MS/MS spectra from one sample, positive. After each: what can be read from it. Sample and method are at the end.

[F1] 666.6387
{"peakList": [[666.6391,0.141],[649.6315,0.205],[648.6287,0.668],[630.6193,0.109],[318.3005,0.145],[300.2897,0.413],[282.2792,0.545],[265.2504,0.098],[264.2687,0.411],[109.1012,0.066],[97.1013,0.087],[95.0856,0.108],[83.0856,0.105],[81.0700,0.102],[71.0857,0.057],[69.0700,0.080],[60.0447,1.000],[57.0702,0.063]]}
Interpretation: A weak lead: Cer 42:1;O3, C42H83NO4, [M+H]+. Estimated probability 0.53. Elutes at 11.0 min.
Peak formulas, by exact mass: 57.0702 C4H9+; 60.0447 C2H6NO+; 69.0700 C5H9+; 71.0857 C5H11+; 81.0700 C6H9+; 83.0856 C6H11+; 95.0856 C7H11+; 97.1013 C7H13+; 109.1012 C8H13+; 264.2687 C18H34N+; 282.2792 C18H36NO+; 300.2897 C18H38NO2+; 318.3005 C18H40NO3+; 630.6193 C42H80NO2+ (2 H2O lost); 648.6287 C42H82NO3+ (H2O lost); 666.6391 C42H84NO4+ (precursor)

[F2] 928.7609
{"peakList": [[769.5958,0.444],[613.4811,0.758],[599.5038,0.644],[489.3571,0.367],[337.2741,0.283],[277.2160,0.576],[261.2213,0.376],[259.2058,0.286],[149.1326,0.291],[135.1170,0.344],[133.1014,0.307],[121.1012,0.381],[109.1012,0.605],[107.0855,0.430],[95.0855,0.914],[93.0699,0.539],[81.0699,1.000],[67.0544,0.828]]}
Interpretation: Ion formula probably C57H102NO8+. Elutes at 11.1 min.
Peak formulas, by exact mass: 67.0544 C5H7+; 81.0699 C6H9+; 93.0699 C7H9+; 95.0855 C7H11+; 107.0855 C8H11+; 109.1012 C8H13+; 133.1014 C10H13+; 135.1170 C10H15+; 149.1326 C11H17+; 259.2058 C18H27O+; 261.2213 C18H29O+; 277.2160 C18H29O2+; 337.2741 C21H37O3+; 489.3571 C30H49O5+; 599.5038 C39H67O4+; 613.4811 C39H65O5+; 769.5958 C48H81O7+ (C9H21NO lost)

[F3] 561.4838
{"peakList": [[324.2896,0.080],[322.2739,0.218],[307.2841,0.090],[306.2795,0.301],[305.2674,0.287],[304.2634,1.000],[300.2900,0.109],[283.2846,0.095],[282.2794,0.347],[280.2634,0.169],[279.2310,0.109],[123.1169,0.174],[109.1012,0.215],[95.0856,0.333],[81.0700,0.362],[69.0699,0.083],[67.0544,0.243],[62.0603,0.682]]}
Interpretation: Formula candidates: C31H65N2O6+, score 0.72. Under C31H65N2O6+: assigned ions: 306.2795 C20H36NO+, 304.2634 C20H34NO+, 300.2900 C18H38NO2+, 282.2794 C18H36NO+, 280.2634 C18H34NO+, 123.1169 C9H15+, 109.1012 C8H13+, 95.0856 C7H11+, 81.0700 C6H9+, 69.0699 C5H9+, 67.0544 C5H7+, 62.0603 C2H8NO+. Elutes at 10.9 min.

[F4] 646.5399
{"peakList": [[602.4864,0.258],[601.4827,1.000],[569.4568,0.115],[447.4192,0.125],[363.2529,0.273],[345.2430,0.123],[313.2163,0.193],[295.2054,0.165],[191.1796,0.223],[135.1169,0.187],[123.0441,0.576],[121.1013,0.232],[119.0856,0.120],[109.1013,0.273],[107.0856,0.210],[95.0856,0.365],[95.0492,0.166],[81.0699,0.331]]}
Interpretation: Ion formula probably C40H72NO5+. Estimated probability 0.56. Elutes at 11.0 min.
Peak formulas, by exact mass: 81.0699 C6H9+; 95.0492 C6H7O+; 95.0856 C7H11+; 107.0856 C8H11+; 109.1013 C8H13+; 119.0856 C9H11+; 123.0441 C7H7O2+; 135.1169 C10H15+; 191.1796 C14H23+; 295.2054 C21H27O+; 313.2163 C21H29O2+; 345.2430 C22H33O3+; 363.2529 C22H35O4+; 447.4192 C30H55O2+ (C10H17NO3 lost); 569.4568 C37H61O4+ (C3H11NO lost); 601.4827 C38H65O5+ (C2H7N lost)

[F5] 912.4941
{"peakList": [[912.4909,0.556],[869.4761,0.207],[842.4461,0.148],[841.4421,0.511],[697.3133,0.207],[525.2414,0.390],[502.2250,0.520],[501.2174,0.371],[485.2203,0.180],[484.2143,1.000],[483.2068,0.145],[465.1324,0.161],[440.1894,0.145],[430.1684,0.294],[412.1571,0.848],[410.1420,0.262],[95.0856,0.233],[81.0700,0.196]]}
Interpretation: Low-mass fragments fit 95.0856 C7H11+, 81.0700 C6H9+. Elutes at 10.9 min.

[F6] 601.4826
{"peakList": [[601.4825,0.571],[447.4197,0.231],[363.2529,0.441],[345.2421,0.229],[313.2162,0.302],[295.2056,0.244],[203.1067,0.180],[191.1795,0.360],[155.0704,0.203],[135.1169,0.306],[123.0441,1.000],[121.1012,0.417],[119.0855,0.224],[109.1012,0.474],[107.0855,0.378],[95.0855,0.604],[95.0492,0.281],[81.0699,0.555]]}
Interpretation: Ion formula probably C38H65O5+. Estimated probability 0.78. Elutes at 11.0 min.
Peak formulas, by exact mass: 81.0699 C6H9+; 95.0492 C6H7O+; 95.0855 C7H11+; 107.0855 C8H11+; 109.1012 C8H13+; 119.0855 C9H11+; 123.0441 C7H7O2+; 135.1169 C10H15+; 155.0704 C8H11O3+; 191.1795 C14H23+; 203.1067 C13H15O2+; 295.2056 C21H27O+; 313.2162 C21H29O2+; 345.2421 C22H33O3+; 363.2529 C22H35O4+; 447.4197 C30H55O2+ (C8H10O3 lost); 601.4825 C38H65O5+ (precursor)

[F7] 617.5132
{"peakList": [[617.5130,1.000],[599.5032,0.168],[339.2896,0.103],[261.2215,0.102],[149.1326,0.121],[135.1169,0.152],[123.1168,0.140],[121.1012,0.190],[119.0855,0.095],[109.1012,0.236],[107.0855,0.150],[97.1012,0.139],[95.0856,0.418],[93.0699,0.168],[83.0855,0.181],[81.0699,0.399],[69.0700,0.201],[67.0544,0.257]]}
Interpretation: Ion formula probably C39H69O5+. Elutes at 11.0 min.
Peak formulas, by exact mass: 67.0544 C5H7+; 69.0700 C5H9+; 81.0699 C6H9+; 83.0855 C6H11+; 93.0699 C7H9+; 95.0856 C7H11+; 97.1012 C7H13+; 107.0855 C8H11+; 109.1012 C8H13+; 119.0855 C9H11+; 123.1168 C9H15+; 135.1169 C10H15+; 149.1326 C11H17+; 261.2215 C18H29O+; 339.2896 C21H39O3+; 599.5032 C39H67O4+ (H2O lost); 617.5130 C39H69O5+ (precursor)

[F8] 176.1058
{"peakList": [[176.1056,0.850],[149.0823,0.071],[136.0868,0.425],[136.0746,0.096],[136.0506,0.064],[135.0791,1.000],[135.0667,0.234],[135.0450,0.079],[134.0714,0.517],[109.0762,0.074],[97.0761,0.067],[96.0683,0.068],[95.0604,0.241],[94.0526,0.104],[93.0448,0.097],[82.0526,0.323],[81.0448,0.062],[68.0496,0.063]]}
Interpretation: Low-mass fragments fit 149.0823 C7H9N4+, 136.0868 C7H10N3+, 135.0667 C6H7N4+, 134.0714 C7H8N3+, 109.0762 C6H9N2+, 68.0496 C4H6N+. Elutes at 11.1 min.

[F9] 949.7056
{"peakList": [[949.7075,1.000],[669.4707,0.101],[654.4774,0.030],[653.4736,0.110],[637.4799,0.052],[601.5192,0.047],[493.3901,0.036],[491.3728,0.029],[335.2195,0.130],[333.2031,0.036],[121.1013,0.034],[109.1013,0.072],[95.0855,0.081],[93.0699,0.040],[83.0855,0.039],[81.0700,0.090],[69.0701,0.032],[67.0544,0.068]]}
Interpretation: Low-mass fragments fit 109.1013 C8H13+, 95.0855 C7H11+, 93.0699 C7H9+, 83.0855 C6H11+, 81.0700 C6H9+, 69.0701 C5H9+, 67.0544 C5H7+. Elutes at 11.2 min.

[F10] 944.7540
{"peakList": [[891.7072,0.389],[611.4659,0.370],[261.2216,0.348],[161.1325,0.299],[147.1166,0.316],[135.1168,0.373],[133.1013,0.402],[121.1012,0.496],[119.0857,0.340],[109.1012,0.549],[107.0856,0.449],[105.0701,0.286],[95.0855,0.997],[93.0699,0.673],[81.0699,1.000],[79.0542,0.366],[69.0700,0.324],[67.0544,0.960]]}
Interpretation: Low-mass fragments fit 161.1325 C12H17+, 147.1166 C11H15+, 135.1168 C10H15+, 133.1013 C10H13+, 119.0857 C9H11+, 109.1012 C8H13+, 107.0856 C8H11+, 105.0701 C8H9+, 95.0855 C7H11+, 93.0699 C7H9+, 81.0699 C6H9+, 79.0542 C6H7+, 69.0700 C5H9+, 67.0544 C5H7+. Elutes at 11.2 min.

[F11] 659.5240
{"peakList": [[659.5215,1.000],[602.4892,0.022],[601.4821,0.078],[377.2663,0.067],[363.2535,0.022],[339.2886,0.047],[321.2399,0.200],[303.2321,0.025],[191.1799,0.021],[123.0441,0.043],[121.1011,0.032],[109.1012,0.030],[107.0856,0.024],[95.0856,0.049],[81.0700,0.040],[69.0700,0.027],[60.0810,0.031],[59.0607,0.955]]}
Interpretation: Ion formula probably C39H72NaO6+. A better scan would help confirm this. Elutes at 11.0 min.

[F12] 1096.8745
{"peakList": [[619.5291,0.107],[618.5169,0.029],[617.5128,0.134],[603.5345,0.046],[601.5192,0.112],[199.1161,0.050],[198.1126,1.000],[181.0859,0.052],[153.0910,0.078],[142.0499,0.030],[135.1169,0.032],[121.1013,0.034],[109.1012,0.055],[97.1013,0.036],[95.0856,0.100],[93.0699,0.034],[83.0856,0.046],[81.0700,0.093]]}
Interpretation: Low-mass fragments fit 109.1012 C8H13+, 95.0856 C7H11+, 81.0700 C6H9+. Elutes at 10.9 min.

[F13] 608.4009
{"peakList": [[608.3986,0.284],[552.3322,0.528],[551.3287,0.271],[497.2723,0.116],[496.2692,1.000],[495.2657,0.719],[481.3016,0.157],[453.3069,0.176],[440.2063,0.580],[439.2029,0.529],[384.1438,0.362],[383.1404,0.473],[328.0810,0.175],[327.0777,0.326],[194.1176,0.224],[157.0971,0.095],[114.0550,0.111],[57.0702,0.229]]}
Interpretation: Ion formula C31H54N5O7+; adduct and structure open. A better scan would help confirm this. Elutes at 11.2 min.

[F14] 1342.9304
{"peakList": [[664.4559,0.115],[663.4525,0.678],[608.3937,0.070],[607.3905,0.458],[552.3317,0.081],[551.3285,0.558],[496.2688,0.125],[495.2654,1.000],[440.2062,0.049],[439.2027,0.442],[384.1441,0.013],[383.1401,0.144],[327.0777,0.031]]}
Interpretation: Ion formula probably C84H130NO8P2+. This ion alone may not settle the call. Some main peaks are unassigned, so the spectrum may be mixed. Elutes at 11.2 min.

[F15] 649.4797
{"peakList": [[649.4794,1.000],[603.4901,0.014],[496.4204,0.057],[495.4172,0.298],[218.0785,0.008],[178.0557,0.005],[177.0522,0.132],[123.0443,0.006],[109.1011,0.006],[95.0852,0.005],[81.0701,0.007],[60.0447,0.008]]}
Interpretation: Ion formula probably C37H70KO6+. This ion alone may not settle the call. Estimated probability 0.73. Elutes at 11.0 min.
Peak formulas, by exact mass: 495.4172 C29H60KO3+ (C8H10O3 lost); 649.4794 C37H70KO6+ (precursor)

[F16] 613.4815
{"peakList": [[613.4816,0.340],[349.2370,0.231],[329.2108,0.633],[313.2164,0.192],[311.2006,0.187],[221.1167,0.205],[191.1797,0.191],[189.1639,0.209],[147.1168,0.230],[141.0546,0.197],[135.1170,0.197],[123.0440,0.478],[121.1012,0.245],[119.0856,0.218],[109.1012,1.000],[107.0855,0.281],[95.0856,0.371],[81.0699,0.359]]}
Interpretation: Ion formula probably C39H65O5+. Estimated probability 0.63. Elutes at 11.1 min.
Peak formulas, by exact mass: 81.0699 C6H9+; 95.0856 C7H11+; 107.0855 C8H11+; 109.1012 C8H13+; 119.0856 C9H11+; 123.0440 C7H7O2+; 135.1170 C10H15+; 141.0546 C7H9O3+; 147.1168 C11H15+; 189.1639 C14H21+; 191.1797 C14H23+; 221.1167 C13H17O3+; 311.2006 C21H27O2+; 313.2164 C21H29O2+; 329.2108 C21H29O3+; 349.2370 C21H33O4+; 613.4816 C39H65O5+ (precursor)

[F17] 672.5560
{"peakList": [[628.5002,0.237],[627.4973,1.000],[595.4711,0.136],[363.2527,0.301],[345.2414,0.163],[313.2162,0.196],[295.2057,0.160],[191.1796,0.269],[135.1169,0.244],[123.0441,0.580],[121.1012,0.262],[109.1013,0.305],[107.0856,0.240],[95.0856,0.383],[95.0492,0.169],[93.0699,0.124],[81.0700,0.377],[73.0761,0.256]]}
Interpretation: Ion formula probably C42H74NO5+. Estimated probability 0.59. Elutes at 11.0 min.
Peak formulas, by exact mass: 81.0700 C6H9+; 93.0699 C7H9+; 95.0492 C6H7O+; 95.0856 C7H11+; 107.0856 C8H11+; 109.1013 C8H13+; 123.0441 C7H7O2+; 135.1169 C10H15+; 191.1796 C14H23+; 295.2057 C21H27O+; 313.2162 C21H29O2+; 363.2527 C22H35O4+; 595.4711 C39H63O4+ (C3H11NO lost); 627.4973 C40H67O5+ (C2H7N lost)

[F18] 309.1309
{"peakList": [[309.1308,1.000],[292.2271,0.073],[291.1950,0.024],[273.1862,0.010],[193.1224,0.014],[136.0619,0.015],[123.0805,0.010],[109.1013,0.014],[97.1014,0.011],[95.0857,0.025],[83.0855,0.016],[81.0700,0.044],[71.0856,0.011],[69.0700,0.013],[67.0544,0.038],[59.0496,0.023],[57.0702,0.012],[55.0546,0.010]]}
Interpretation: Ion C14H22NaO6+, likely [M+Na]+ of C14H22O6; structure open. Estimated probability 0.74. Elutes at 11.1 min.
Peak formulas, by exact mass: 55.0546 C4H7+; 57.0702 C4H9+; 59.0496 C3H7O+; 67.0544 C5H7+; 69.0700 C5H9+; 71.0856 C5H11+; 81.0700 C6H9+; 83.0855 C6H11+; 95.0857 C7H11+; 97.1014 C7H13+; 109.1013 C8H13+; 123.0805 C8H11O+ (C6H11NaO5 lost); 193.1224 C12H17O2+ (C2H5NaO4 lost); 309.1308 C14H22NaO6+ (precursor)

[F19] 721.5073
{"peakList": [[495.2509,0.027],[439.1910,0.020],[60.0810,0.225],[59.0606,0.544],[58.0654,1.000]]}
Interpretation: Ion formula probably C44H70N2O4P+. This ion alone may not settle the call. Estimated probability 0.86. Elutes at 11.2 min.
Peak formulas, by exact mass: 58.0654 C3H8N+; 59.0606 C2H7N2+; 60.0810 C3H10N+

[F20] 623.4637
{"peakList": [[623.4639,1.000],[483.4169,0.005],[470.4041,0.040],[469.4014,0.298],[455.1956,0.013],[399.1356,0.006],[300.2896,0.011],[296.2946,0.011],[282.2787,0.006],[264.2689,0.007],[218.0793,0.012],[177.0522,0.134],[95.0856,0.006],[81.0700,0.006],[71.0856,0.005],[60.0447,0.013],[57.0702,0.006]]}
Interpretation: Ion formula probably C38H64NaO5+. This ion alone may not settle the call. Estimated probability 0.73. Elutes at 11.1 min.
Peak formulas, by exact mass: 177.0522 C8H10NaO3+; 469.4014 C30H54NaO2+ (C8H10O3 lost); 623.4639 C38H64NaO5+ (precursor)

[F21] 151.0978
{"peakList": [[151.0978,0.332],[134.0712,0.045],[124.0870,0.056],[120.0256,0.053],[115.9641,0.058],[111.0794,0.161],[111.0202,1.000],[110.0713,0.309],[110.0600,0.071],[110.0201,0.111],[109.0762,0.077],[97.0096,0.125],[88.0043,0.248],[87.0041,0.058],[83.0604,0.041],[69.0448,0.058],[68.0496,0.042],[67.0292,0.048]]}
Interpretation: Ion formula probably C7H11N4+. Some main peaks are unassigned, so the spectrum may be mixed. Elutes at 10.9 min.

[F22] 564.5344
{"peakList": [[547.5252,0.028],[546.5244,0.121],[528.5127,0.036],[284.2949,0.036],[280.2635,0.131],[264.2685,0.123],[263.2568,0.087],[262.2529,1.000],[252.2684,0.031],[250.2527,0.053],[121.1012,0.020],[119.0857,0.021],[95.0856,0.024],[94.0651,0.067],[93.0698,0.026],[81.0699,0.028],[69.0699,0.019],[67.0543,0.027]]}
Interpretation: A weak lead: Cer 36:2;O2, C36H69NO3, [M+H]+. Estimated probability 0.53. Elutes at 11.1 min.
Peak formulas, by exact mass: 94.0651 C6H8N+; 250.2527 C17H32N+; 262.2529 C18H32N+; 264.2685 C18H34N+; 280.2635 C18H34NO+; 546.5244 C36H68NO2+ (H2O lost)

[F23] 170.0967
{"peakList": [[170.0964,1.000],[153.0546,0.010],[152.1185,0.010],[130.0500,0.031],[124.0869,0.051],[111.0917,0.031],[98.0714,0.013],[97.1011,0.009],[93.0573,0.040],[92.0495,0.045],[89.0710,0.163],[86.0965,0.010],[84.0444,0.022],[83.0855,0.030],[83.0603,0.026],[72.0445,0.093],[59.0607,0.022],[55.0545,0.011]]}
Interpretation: Ion formula probably C12H12N+. Elutes at 11.1 min.

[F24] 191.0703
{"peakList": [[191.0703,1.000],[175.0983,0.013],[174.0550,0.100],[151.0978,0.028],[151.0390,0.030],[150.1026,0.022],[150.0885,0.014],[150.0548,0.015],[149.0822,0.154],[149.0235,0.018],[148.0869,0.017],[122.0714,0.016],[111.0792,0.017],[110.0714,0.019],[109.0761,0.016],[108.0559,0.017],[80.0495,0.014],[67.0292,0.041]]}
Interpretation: Ion formula probably C11H11O3+. This ion alone may not settle the call. Elutes at 11.0 min.

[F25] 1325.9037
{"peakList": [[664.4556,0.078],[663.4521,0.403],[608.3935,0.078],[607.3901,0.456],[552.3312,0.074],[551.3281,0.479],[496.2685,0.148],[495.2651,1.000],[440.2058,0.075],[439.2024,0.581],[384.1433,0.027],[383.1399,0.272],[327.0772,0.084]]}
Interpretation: [2M+H]+ of C42H63O4P, probably Tris(2,4-di-tert-butylphenyl)phosphate, CC(C)(C)c1ccc(OP(=O)(Oc2ccc(C(C)(C)C)cc2C(C)(C)C)Oc2ccc(C(C)(C)C)cc2C(C)(C)C)c(C(C)(C)C)c1. Class: Organic phosphoric acids and derivatives. This ion alone may not settle the call. Estimated probability 0.74. Elutes at 11.2 min.
Peak formulas, by exact mass: 327.0772 C18H16O4P+; 383.1399 C22H24O4P+

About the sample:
Sample origin: Alternaria
MS platform: Q Exactive
Extract: ethyl acetate
Material: fungal culture extract
Time: 3 weeks
Method: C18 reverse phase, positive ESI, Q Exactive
Study: Chemical and Genetic Fungal Diversity
Tags: LCMS, ALTERNARIA
MassIVE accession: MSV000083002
